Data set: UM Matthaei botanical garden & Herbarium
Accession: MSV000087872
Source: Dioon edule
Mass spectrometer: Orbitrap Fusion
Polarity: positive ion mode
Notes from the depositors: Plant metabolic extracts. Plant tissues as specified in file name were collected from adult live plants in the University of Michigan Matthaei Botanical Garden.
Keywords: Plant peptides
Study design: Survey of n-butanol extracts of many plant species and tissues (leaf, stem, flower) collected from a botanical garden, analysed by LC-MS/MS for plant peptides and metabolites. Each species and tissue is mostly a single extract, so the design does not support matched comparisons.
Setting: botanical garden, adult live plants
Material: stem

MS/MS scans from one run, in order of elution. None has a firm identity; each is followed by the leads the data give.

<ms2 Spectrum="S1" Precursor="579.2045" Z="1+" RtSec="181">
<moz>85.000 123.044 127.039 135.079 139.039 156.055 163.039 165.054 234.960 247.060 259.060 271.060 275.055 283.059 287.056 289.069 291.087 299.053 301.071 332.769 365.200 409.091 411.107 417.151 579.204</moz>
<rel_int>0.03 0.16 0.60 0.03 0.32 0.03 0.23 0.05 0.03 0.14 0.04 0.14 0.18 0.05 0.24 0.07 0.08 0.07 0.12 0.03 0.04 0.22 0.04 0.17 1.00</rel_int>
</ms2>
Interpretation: Best ion formula, uncertain: C26H36NaO13+. Confidence 0.63.
Annotated peaks: 123.044 C7H7O2+; 127.039 C6H7O3+; 135.079 C7H12NaO+; 139.039 C7H7O3+; 163.039 C9H7O3+; 165.054 C9H9O3+; 247.060 C13H11O5+; 259.060 C14H11O5+; 271.060 C15H11O5+; 275.055 C14H11O6+; 287.056 C15H11O6+; 291.087 C15H15O6+; 299.053 C14H12NaO6+; 301.071 C16H13O6+; 417.151 C20H26NaO8+; 579.204 precursor

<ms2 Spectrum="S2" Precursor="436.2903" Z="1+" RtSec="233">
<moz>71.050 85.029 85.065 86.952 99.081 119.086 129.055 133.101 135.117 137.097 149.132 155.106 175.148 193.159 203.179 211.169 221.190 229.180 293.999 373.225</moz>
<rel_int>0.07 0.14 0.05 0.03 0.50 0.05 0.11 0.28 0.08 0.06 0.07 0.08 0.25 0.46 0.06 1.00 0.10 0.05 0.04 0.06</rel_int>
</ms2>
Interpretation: Best ion formula, uncertain: C21H42NO8+. Confidence 0.51.
Annotated peaks: 71.050 C4H7O+; 85.029 C4H5O2+; 85.065 C5H9O+; 99.081 C6H11O+; 119.086 C9H11+; 129.055 C6H9O3+; 133.101 C10H13+; 135.117 C10H15+; 137.097 C9H13O+; 149.132 C11H17+; 155.106 C9H15O2+; 175.148 C13H19+; 193.159 C13H21O+; 203.179 C15H23+; 211.169 C13H23O2+; 221.190 C15H25O+; 229.180 C13H25O3+

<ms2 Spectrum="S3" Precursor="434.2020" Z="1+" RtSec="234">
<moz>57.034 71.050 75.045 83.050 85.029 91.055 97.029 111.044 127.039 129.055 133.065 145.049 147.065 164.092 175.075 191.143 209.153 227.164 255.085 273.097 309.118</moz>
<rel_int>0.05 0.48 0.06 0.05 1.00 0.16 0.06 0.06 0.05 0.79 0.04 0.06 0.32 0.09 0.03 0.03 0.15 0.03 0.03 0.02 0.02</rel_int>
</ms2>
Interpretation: Tentatively CC1OC(OC2C(OCc3ccccc3)OC(CO)C(O)C2O)C(O)C(O)C1O or a related isomer (C19H28O10, [M+NH4]+). Class: Organooxygen compounds. Confidence 0.52.
Candidates for C19H28O10 [M+NH4]+, with the chance of each: hydrangeifolin I, CC1OC(OCC2OC(OCc3ccccc3)C(O)C(O)C2O)C(O)C(O)C1O 15%; CC1OC(OC2C(OCc3ccccc3)OC(CO)C(O)C2O)C(O)C(O)C1O 12%; other 73%
Annotated peaks: 57.034 C3H5O+; 71.050 C4H7O+; 75.045 C3H7O2+; 83.050 C5H7O+; 85.029 C4H5O2+; 91.055 C7H7+; 97.029 C5H5O2+; 111.044 C6H7O2+; 127.039 C6H7O3+; 129.055 C6H9O3+; 133.065 C9H9O+; 145.049 C6H9O4+; 147.065 C6H11O4+; 164.092 C6H14NO4+; 209.153 C13H21O2+

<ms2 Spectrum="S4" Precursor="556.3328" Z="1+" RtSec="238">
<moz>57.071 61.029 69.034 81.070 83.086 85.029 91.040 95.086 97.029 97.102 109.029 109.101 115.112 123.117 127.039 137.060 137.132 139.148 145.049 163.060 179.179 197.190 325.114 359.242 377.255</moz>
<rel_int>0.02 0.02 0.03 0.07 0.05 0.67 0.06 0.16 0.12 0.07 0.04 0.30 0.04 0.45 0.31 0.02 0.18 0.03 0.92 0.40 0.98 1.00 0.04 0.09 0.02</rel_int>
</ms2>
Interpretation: Tentatively CC(CCC1C(C)CC(OC2OC(CO)C(O)C(O)C2O)CC1(C)C)OC1OC(CO)C(O)C(O)C1O or a related isomer (C25H46O12, [M+NH4]+). Confidence 0.51.
Annotated peaks: 81.070 C6H9+; 83.086 C6H11+; 85.029 C4H5O2+; 91.040 C3H7O3+; 95.086 C7H11+; 97.029 C5H5O2+; 97.102 C7H13+; 109.029 C6H5O2+; 109.101 C8H13+; 123.117 C9H15+; 127.039 C6H7O3+; 137.132 C10H17+; 145.049 C6H9O4+; 163.060 C6H11O5+; 179.179 C13H23+; 197.190 C13H25O+; 359.242 C19H35O6+

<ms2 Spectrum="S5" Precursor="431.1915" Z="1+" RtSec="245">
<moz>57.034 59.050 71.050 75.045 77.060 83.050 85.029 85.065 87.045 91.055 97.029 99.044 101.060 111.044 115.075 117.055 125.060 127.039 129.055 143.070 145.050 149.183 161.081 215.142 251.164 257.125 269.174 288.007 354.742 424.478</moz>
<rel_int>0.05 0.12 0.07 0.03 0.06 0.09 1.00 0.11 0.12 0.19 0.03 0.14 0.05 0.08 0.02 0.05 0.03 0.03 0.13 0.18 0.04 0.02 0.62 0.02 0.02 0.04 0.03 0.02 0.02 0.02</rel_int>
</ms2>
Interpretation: Best ion formula, uncertain: C20H31O10+. Confidence 0.80.
Annotated peaks: 57.034 C3H5O+; 59.050 C3H7O+; 71.050 C4H7O+; 77.060 C3H9O2+; 83.050 C5H7O+; 85.029 C4H5O2+; 85.065 C5H9O+; 87.045 C4H7O2+; 91.055 C7H7+; 99.044 C5H7O2+; 101.060 C5H9O2+; 111.044 C6H7O2+; 117.055 C5H9O3+; 129.055 C6H9O3+; 143.070 C7H11O3+; 161.081 C7H13O4+

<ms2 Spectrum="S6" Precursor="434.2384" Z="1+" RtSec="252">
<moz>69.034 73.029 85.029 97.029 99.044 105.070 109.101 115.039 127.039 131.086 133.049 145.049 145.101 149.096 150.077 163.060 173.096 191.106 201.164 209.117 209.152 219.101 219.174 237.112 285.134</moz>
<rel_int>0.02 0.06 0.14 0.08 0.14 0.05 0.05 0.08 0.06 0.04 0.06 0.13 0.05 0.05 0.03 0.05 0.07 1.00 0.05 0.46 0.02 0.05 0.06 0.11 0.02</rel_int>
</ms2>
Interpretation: Likely formula C20H32O9 ([M+NH4]+, ion C20H36NO9+). Confidence 0.81.
Annotated peaks: 73.029 C3H5O2+; 85.029 C4H5O2+; 97.029 C5H5O2+; 99.044 C5H7O2+; 105.070 C8H9+; 109.101 C8H13+; 115.039 C5H7O3+; 127.039 C6H7O3+; 133.049 C5H9O4+; 145.049 C6H9O4+; 145.101 C11H13+; 149.096 C10H13O+; 163.060 C6H11O5+; 173.096 C12H13O+; 191.106 C12H15O2+; 201.164 C15H21+; 209.117 C12H17O3+; 219.101 C13H15O3+; 219.174 C15H23O+; 237.112 C13H17O4+

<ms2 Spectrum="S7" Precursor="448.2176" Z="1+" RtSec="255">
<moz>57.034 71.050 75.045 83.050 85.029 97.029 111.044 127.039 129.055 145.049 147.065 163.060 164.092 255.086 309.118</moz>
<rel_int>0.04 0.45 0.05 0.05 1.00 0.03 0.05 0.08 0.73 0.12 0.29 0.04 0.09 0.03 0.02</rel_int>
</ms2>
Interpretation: Tentatively CC1OC(OC2C(O)C(CO)OC(OCCc3ccccc3)C2O)C(O)C(O)C1O or a related isomer (C20H30O10, [M+NH4]+). Class: Organooxygen compounds. Confidence 0.52.
Candidates for C20H30O10 [M+NH4]+, with the chance of each: 2-Phenylethyl D-rutinoside, CC1OC(OCC2OC(OCCc3ccccc3)C(O)C(O)C2O)C(O)C(O)C1O 30%; CC1OC(OC2C(O)C(CO)OC(OCCc3ccccc3)C2O)C(O)C(O)C1O 5%; CC1OC(OC2C(OCCc3ccccc3)OC(CO)C(O)C2O)C(O)C(O)C1O 4%; other 61%
Annotated peaks: 71.050 C4H7O+; 75.045 C3H7O2+; 83.050 C5H7O+; 85.029 C4H5O2+; 111.044 C6H7O2+; 127.039 C6H7O3+; 129.055 C6H9O3+; 145.049 C6H9O4+; 147.065 C6H11O4+; 164.092 C6H14NO4+

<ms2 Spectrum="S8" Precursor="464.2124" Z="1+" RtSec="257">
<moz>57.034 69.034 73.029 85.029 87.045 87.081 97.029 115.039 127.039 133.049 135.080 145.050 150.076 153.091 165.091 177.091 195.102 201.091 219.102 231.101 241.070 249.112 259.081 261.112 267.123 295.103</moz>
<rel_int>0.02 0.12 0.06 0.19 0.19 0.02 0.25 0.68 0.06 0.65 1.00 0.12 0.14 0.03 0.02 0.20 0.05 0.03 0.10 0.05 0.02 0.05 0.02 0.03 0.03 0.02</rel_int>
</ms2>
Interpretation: Tentatively COc1ccc(CCOC2OC(COC3OC(CO)C(O)C3O)C(O)C(O)C2O)cc1 or a related isomer (C20H30O11, [M+NH4]+). Class: Organooxygen compounds. Confidence 0.51.
Candidates for C20H30O11 [M+NH4]+, with the chance of each: COc1ccc(CCOC2OC(COC3OC(CO)C(O)C3O)C(O)C(O)C2O)cc1 36%; COc1ccc(CCOC2OC(COC3OCC(O)C(O)C3O)C(O)C(O)C2O)cc1 4%; other 60%
Annotated peaks: 69.034 C4H5O+; 73.029 C3H5O2+; 85.029 C4H5O2+; 87.045 C4H7O2+; 97.029 C5H5O2+; 115.039 C5H7O3+; 127.039 C6H7O3+; 133.049 C5H9O4+; 135.080 C9H11O+; 145.050 C6H9O4+; 150.076 C5H12NO4+; 177.091 C11H13O2+; 195.102 C11H15O3+; 219.102 C13H15O3+; 231.101 C14H15O3+; 249.112 C14H17O4+

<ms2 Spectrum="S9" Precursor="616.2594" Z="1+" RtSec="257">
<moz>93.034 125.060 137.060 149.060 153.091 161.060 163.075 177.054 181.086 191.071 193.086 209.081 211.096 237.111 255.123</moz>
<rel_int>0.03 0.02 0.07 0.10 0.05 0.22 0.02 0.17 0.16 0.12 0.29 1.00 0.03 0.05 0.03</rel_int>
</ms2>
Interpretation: Tentatively COc1cc(C=CCO)cc(OC)c1OC(CO)C(O)c1cc(OC)c(OC2OC(CO)C(O)C(O)C2O)c(OC)c1 or a related isomer (C28H38O14, [M+NH4]+). Confidence 0.52.
Candidates for C28H38O14 [M+NH4]+, with the chance of each: COc1cc(C=CCO)cc(OC)c1OC(CO)C(O)c1cc(OC)c(OC2OC(CO)C(O)C(O)C2O)c(OC)c1 11%; COc1cc(C(O)C(COC2OC(CO)C(O)C(O)C2O)Oc2c(OC)cc(C=CCO)cc2OC)cc(OC)c1O 9%; COc1cc(C(O)C(CO)Oc2c(OC)cc(C=CCOC3OC(CO)C(O)C(O)C3O)cc2OC)cc(OC)c1O 4%; COc1cc(C(O)C(COC2C(O)OC(CO)C(O)C2O)Oc2c(OC)cc(C=CCO)cc2OC)cc(OC)c1O 3%; other 73%
Annotated peaks: 137.060 C8H9O2+; 149.060 C9H9O2+; 153.091 C9H13O2+; 161.060 C10H9O2+; 177.054 C10H9O3+; 181.086 C10H13O3+; 191.071 C11H11O3+; 193.086 C11H13O3+; 209.081 C11H13O4+; 237.111 C13H17O4+

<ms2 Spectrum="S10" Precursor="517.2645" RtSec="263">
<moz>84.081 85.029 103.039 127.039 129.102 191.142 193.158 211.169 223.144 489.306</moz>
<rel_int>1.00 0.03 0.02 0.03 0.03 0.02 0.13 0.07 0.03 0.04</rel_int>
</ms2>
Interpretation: Neutral losses: C12H20O10 to 193.158. Small ions: 84.081 C5H10N+. Commonly read as 84.081 (lysine or pipecolate immonium), though other structures fit.

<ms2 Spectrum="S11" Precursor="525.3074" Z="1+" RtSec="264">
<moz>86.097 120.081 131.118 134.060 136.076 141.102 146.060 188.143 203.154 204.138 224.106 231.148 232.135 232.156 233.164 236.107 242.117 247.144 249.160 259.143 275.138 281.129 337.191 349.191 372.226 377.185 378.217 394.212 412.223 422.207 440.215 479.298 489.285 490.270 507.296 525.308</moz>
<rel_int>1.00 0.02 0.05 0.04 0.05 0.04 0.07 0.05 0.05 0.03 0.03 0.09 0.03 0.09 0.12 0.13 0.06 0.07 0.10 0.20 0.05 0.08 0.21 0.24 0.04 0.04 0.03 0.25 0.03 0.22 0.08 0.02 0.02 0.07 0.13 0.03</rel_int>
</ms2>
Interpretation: Likely formula C29H40N4O5 ([M+H]+, ion C29H41N4O5+). Class: Carboxylic acids and derivatives. Confidence 0.82.
Annotated peaks: 86.097 C5H12N+; 131.118 C6H15N2O+; 136.076 C8H10NO+; 141.102 C7H13N2O+; 146.060 C9H8NO+; 188.143 C13H18N+; 203.154 C13H19N2+; 231.148 C14H19N2O+; 233.164 C14H21N2O+; 236.107 C16H14NO+; 242.117 C15H16NO2+; 247.144 C14H19N2O2+; 249.160 C14H21N2O2+; 259.143 C15H19N2O2+; 275.138 C15H19N2O3+; 281.129 C17H17N2O2+; 337.191 C21H25N2O2+; 349.191 C22H25N2O2+; 377.185 C23H25N2O3+; 394.212 C23H28N3O3+; 422.207 C24H28N3O4+; 490.270 C29H36N3O4+ loss of H2O + NH3; 507.296 C29H39N4O4+ loss of H2O; 525.308 precursor

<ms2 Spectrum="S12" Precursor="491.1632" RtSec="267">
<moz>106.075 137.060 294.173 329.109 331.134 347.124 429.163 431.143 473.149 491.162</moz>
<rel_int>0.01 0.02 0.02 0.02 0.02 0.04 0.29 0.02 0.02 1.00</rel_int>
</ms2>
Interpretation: Best ion formula, uncertain: C21H28N2NaO10+. Another ion of the same compound would help confirm this. Confidence 0.50.
Annotated peaks: 137.060 C8H9O2+; 331.134 C10H23N2O10+; 347.124 C17H19N2O6+; 429.163 C20H26N2NaO7+ loss of CH2O3; 431.143 C19H24N2NaO8+ loss of C2H4O2; 491.162 precursor

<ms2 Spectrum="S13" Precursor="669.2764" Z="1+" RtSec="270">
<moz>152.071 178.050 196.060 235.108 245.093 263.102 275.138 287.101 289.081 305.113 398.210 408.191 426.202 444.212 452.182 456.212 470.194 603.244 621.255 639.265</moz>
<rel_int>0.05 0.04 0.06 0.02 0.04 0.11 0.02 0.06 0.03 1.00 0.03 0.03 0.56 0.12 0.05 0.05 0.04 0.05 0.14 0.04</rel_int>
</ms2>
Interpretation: Best ion formula, uncertain: C33H41N4O11+. Another ion of the same compound would help confirm this. Confidence 0.66.
Annotated peaks: 152.071 C8H10NO2+; 196.060 C9H10NO4+; 263.102 C13H15N2O4+; 305.113 C15H17N2O5+; 426.202 C23H28N3O5+; 444.212 C23H30N3O6+; 452.182 C24H26N3O6+; 603.244 C32H35N4O8+ loss of CH6O3; 621.255 C32H37N4O9+ loss of CH4O2

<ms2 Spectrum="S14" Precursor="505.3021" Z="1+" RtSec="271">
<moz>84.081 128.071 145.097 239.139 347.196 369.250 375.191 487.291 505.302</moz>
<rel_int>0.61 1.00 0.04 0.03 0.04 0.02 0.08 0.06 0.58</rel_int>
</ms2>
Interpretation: Likely formula C26H40N4O6 ([M+H]+, ion C26H41N4O6+). A better scan would help confirm this. Confidence 0.90.
Annotated peaks: 84.081 C5H10N+; 128.071 C6H10NO2+; 347.196 C19H27N2O4+; 375.191 C20H27N2O5+; 487.291 C26H39N4O5+ loss of H2O; 505.302 precursor

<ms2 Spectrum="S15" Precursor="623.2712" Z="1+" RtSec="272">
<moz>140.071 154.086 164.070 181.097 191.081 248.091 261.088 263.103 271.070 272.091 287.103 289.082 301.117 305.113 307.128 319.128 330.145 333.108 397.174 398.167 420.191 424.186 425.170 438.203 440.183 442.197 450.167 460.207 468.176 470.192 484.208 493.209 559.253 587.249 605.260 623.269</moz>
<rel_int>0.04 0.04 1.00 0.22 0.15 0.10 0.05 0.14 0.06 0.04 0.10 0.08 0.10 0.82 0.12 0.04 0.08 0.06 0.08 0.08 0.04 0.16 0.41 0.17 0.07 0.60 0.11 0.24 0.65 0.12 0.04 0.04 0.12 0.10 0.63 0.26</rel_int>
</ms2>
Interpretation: Likely formula C32H38N4O9 ([M+H]+, ion C32H39N4O9+). Confidence 0.75.
Annotated peaks: 140.071 C7H10NO2+; 154.086 C8H12NO2+; 164.070 C9H10NO2+; 181.097 C9H13N2O2+; 191.081 C10H11N2O2+; 261.088 C13H13N2O4+; 263.103 C13H15N2O4+; 287.103 C15H15N2O4+; 289.082 C14H13N2O5+; 305.113 C15H17N2O5+; 330.145 C17H20N3O4+; 333.108 C16H17N2O6+; 420.191 C24H26N3O4+; 424.186 C23H26N3O5+; 425.170 C23H25N2O6+; 438.203 C24H28N3O5+; 440.183 C23H26N3O6+; 442.197 C23H28N3O6+; 450.167 C24H24N3O6+; 460.207 C23H30N3O7+; 468.176 C24H26N3O7+; 470.192 C24H28N3O7+; 484.208 C25H30N3O7+; 559.253 C28H37N3O9+•; 587.249 C32H35N4O7+ loss of 2 H2O; 605.260 C32H37N4O8+ loss of H2O; 623.269 precursor

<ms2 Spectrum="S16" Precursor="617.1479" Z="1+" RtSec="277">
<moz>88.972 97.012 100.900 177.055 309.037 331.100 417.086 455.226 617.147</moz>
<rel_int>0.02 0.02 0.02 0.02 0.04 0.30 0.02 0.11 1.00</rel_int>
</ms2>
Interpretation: [M+Na]+ of C27H30O15; probably kaempferol-3-O-rutinoside, CC1OC(OCC2OC(Oc3c(-c4ccc(O)cc4)oc4cc(O)cc(O)c4c3=O)C(O)C(O)C2O)C(O)C(O)C1O or a near isomer. Class: Flavonoids. Confidence 0.72.
Candidates for C27H30O15 [M+Na]+, with the chance of each: kaempferol-3-O-rutinoside, CC1OC(OCC2OC(Oc3c(-c4ccc(O)cc4)oc4cc(O)cc(O)c4c3=O)C(O)C(O)C2O)C(O)C(O)C1O 72%; Datiscetin-3-O-rutinoside, CC1OC(OCC2OC(Oc3c(-c4ccccc4O)oc4cc(O)cc(O)c4c3=O)C(O)C(O)C2O)C(O)C(O)C1O 5%; Kaempferol-7-O-neohesperidoside, CC1OC(OC2C(Oc3c(-c4ccc(O)cc4)oc4cc(O)cc(O)c4c3=O)OC(CO)C(O)C2O)C(O)C(O)C1O 4%; other 19%
Annotated peaks: 177.055 C10H9O3+; 309.037 C15H10NaO6+; 331.100 C12H20NaO9+; 417.086 C11H22NaO15+; 617.147 precursor
